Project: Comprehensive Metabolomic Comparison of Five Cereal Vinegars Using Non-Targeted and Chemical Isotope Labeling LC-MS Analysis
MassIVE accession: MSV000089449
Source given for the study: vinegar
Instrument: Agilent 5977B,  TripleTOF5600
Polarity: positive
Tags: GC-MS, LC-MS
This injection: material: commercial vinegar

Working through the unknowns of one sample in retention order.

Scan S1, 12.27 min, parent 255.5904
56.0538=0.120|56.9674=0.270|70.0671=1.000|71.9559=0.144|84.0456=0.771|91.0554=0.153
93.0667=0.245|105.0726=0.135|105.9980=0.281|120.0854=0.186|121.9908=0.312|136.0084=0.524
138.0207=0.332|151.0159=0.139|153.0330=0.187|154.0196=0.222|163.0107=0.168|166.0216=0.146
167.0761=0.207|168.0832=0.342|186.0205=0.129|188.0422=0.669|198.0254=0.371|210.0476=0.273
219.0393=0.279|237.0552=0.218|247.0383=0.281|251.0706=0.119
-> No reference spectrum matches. No confident formula.

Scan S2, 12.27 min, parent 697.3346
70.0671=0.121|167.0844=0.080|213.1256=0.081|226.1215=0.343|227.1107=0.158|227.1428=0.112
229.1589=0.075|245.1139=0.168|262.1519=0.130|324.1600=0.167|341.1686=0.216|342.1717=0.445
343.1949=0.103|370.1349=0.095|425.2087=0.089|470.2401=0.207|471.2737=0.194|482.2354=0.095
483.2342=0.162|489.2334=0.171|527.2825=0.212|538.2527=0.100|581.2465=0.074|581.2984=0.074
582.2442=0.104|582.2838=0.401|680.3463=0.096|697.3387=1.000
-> Best ion formula, uncertain: C34H46N7O9+. The selected precursor is its M+1 isotope peak. (p = 0.71)

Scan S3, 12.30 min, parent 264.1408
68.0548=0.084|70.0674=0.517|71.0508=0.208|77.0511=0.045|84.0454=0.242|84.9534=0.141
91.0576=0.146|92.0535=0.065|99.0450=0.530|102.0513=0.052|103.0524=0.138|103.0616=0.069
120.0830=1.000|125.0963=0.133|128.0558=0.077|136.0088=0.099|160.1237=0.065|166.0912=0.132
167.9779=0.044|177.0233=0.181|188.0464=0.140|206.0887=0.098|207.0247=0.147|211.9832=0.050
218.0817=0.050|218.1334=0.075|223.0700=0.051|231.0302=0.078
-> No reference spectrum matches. No confident formula. Low-mass fragments fit 84.0454 C4H6NO+. Often a marker: 84.0454 (glutamate or glutamine fragment); isomers are possible.

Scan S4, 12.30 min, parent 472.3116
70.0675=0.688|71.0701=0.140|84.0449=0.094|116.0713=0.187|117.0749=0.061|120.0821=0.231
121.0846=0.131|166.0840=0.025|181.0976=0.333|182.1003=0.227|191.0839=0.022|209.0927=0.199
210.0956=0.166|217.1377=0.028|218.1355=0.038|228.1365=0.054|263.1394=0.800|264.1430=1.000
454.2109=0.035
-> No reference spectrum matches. No confident formula. Low-mass fragments fit 116.0713 C5H10NO2+, 84.0449 C4H6NO+.

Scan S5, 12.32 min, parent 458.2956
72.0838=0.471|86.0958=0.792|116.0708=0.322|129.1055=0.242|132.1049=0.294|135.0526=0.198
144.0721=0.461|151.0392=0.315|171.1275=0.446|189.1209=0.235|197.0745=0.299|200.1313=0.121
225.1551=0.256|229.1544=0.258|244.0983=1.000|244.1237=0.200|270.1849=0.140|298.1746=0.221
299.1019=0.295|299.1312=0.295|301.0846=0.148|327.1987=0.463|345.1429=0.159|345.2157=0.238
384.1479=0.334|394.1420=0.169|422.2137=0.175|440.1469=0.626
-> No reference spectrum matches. No confident formula. Low-mass fragments fit 116.0708 C5H10NO2+, 86.0958 C5H12N+. Often a marker: 86.0958 (leucine or isoleucine immonium); isomers are possible.

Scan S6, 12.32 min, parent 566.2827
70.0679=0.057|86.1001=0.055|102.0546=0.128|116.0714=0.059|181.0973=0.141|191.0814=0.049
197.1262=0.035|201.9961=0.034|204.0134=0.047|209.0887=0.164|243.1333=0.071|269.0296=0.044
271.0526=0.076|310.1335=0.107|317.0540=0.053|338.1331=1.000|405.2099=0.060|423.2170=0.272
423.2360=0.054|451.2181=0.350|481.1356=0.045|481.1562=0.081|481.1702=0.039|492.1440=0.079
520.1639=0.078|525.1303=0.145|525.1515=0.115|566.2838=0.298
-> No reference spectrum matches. No confident formula. Low-mass fragments fit 116.0714 C5H10NO2+, 102.0546 C4H8NO2+.

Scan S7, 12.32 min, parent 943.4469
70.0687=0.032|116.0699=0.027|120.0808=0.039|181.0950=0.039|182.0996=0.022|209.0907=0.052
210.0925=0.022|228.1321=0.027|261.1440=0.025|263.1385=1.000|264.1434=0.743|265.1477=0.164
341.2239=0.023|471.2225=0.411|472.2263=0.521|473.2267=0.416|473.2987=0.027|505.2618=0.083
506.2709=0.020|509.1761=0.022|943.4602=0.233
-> Best ion formula, uncertain: C48H61N8O12+. The selected precursor is its M+2 isotope peak. (p = 0.70)

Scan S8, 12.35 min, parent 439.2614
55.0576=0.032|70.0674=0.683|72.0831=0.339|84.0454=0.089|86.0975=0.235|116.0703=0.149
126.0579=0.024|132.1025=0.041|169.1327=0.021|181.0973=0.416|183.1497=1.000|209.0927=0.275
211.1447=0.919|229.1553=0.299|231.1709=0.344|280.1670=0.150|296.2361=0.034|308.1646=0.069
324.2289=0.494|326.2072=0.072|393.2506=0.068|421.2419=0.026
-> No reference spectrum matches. No confident formula. Low-mass fragments fit 116.0703 C5H10NO2+, 86.0975 C5H12N+, 84.0454 C4H6NO+. Often a marker: 86.0975 (leucine or isoleucine immonium); isomers are possible.

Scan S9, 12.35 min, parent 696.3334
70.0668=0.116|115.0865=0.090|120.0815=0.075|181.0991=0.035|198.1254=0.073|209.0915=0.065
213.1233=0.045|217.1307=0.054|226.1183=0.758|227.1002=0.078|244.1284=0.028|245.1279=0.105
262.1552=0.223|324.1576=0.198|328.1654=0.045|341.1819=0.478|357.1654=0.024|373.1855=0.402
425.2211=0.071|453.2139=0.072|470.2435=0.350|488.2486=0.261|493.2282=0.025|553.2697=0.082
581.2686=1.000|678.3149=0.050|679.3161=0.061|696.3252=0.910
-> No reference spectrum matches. No confident formula. Low-mass fragments fit 120.0815 C8H10N+, 115.0865 C5H11N2O+.

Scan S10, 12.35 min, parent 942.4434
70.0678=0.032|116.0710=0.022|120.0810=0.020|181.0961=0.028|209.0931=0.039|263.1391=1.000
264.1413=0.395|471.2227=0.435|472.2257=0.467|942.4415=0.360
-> Best ion formula, uncertain: C48H61N8O12+. The selected precursor is its M+1 isotope peak. (p = 0.83)

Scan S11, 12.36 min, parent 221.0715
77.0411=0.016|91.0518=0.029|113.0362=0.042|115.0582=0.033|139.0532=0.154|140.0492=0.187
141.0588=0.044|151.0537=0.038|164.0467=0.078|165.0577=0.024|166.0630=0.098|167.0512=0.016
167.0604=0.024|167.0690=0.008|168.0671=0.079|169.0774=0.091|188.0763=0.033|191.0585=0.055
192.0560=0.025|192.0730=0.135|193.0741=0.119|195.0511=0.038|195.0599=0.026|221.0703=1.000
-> The ion is C14H9N2O+. May be an in-source fragment.

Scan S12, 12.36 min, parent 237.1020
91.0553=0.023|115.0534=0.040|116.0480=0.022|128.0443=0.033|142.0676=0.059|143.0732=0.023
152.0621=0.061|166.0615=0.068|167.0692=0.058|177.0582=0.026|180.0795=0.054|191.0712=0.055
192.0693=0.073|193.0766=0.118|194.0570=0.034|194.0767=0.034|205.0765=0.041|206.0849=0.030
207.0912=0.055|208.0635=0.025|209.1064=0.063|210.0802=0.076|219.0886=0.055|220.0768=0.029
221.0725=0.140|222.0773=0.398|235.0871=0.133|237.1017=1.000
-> Tentatively 7,12-dihydro-6H-indolo[2,3-a]quinolizin-4-one, O=c1cccc2n1CCc1c-2[nH]c2ccccc12 or a related isomer (C15H12N2O, [M+H]+). (p = 0.50).
Structure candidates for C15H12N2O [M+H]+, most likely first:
  7,12-dihydro-6H-indolo[2,3-a]quinolizin-4-one, O=c1cccc2n1CCc1c-2[nH]c2ccccc12 (32%)
  none of these (68%)
Annotated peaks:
  91.0553 C7H7+
  115.0534 C9H7+
  152.0621 C12H8+•
  180.0795 C13H10N+
  192.0693 C13H8N2+•
  193.0766 C13H9N2+
  205.0765 C14H9N2+
  207.0912 C14H11N2+
  209.1064 C14H13N2+
  210.0802 C13H10N2O+•
  220.0768 C15H10NO+
  221.0725 C14H9N2O+
  222.0773 C14H10N2O+•
  237.1017 C15H13N2O+ (precursor)

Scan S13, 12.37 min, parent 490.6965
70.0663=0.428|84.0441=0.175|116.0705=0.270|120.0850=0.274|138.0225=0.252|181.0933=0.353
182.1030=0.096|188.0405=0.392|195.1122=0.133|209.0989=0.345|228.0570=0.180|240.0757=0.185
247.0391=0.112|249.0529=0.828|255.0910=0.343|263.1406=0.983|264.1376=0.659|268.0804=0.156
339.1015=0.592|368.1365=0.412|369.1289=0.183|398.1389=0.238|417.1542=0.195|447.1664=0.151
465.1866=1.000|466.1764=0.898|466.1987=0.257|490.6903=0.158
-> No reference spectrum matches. No confident formula. Low-mass fragments fit 116.0705 C5H10NO2+, 84.0441 C4H6NO+, 70.0663 C4H8N+. Often a marker: 84.0441 (glutamate or glutamine fragment), 70.0663 (proline immonium); isomers are possible.

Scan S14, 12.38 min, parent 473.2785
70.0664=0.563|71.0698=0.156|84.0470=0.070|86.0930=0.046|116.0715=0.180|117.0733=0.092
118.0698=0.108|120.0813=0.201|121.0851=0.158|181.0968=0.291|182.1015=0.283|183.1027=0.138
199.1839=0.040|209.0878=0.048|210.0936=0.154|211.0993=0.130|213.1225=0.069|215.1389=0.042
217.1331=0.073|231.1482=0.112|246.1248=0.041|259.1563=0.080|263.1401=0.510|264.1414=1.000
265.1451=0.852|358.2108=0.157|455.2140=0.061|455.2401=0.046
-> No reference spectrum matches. No confident formula. Low-mass fragments fit 121.0851 C5H13O3+, 120.0813 C8H10N+, 116.0715 C5H10NO2+. Often a marker: 120.0813 (phenylalanine immonium); isomers are possible.

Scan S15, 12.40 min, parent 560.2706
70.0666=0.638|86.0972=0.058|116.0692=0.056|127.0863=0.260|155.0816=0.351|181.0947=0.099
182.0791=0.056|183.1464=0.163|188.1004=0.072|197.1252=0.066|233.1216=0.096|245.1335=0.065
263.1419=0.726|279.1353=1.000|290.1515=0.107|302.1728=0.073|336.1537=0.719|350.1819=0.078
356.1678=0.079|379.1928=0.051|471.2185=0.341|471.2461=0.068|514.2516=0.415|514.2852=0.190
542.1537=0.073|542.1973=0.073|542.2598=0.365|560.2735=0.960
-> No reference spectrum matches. No confident formula. Precursor loses H2O to 542.2598. Low-mass fragments fit 86.0972 C5H12N+.

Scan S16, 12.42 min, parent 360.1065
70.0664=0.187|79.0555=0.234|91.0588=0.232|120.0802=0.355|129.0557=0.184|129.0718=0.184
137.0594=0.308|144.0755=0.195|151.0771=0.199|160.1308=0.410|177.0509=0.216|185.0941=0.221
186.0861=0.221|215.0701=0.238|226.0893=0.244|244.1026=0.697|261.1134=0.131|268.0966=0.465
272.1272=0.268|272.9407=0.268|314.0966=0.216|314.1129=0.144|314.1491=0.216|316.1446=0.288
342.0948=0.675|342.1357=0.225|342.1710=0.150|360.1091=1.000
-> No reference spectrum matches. No confident formula. Precursor loses H2O to 342.0948. Low-mass fragments fit 79.0555 C6H7+, 70.0664 C4H8N+. Often a marker: 70.0664 (proline immonium); isomers are possible.

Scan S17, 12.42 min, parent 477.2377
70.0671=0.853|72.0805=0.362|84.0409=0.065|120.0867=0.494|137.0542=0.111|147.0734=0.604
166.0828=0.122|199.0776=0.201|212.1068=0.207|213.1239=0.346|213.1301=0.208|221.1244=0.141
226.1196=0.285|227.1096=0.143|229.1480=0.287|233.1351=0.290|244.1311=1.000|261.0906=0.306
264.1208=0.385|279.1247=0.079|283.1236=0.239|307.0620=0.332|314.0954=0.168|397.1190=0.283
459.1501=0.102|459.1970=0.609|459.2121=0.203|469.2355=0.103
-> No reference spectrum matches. No confident formula. Low-mass fragments fit 72.0805 C4H10N+.

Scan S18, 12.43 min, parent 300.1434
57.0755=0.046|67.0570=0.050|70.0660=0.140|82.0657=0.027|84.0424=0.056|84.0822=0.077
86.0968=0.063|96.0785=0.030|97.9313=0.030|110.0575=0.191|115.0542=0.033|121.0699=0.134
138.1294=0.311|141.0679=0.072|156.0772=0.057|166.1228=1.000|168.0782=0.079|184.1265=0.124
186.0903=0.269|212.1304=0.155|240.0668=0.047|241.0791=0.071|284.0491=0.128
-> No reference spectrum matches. No confident formula. Low-mass fragments fit 86.0968 C5H12N+, 70.0660 C4H8N+.

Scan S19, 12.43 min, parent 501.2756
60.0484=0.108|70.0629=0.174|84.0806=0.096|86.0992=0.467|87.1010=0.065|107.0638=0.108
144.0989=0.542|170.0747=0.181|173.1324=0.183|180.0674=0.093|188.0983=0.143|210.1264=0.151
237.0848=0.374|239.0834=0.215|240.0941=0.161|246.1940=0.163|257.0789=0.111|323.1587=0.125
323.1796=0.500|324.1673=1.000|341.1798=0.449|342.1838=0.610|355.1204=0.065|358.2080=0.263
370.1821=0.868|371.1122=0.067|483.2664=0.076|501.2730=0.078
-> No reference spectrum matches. No confident formula. Low-mass fragments fit 173.1324 C13H17+, 84.0806 C5H10N+.
